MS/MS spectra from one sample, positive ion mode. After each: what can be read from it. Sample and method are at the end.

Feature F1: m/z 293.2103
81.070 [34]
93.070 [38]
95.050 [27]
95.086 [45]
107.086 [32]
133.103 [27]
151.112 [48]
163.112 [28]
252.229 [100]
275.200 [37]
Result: Ion formula C18H29O3+; adduct and structure open. Confidence 1.00. Elutes at 281 s.
Peak assignments: 275.200 C18H27O2+; 163.112 C11H15O+; 151.112 C10H15O+; 107.086 C8H11+; 95.086 C7H11+; 95.050 C6H7O+; 93.070 C7H9+; 81.070 C6H9+

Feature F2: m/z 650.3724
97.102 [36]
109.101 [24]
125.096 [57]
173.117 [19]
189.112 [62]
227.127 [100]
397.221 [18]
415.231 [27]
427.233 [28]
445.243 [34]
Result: Best ion formula, uncertain: C31H56NO13+. Elutes at 282 s.
Peak assignments: 445.243 C22H37O9+; 427.233 C22H35O8+; 415.231 C21H35O8+; 397.221 C21H33O7+; 227.127 C12H19O4+; 189.112 C9H17O4+; 173.117 C9H17O3+; 125.096 C8H13O+; 109.101 C8H13+; 97.102 C7H13+

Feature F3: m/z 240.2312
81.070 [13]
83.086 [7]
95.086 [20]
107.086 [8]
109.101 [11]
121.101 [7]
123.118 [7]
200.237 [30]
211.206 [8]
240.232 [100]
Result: Best ion formula, uncertain: C15H30NO+. Confidence 0.88. Elutes at 281 s.
Peak assignments: 240.232 C15H30NO+ (precursor); 211.206 C14H27O+; 121.101 C9H13+; 109.101 C8H13+; 107.086 C8H11+; 95.086 C7H11+; 83.086 C6H11+; 81.070 C6H9+

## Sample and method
Listed for the study as a whole: Homo sapiens, environmental samples
Acquired on: Orbitrap (Q-Exactive)
Study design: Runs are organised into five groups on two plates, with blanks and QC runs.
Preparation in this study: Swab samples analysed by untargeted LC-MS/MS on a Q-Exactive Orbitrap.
This injection: material: swab
Accession: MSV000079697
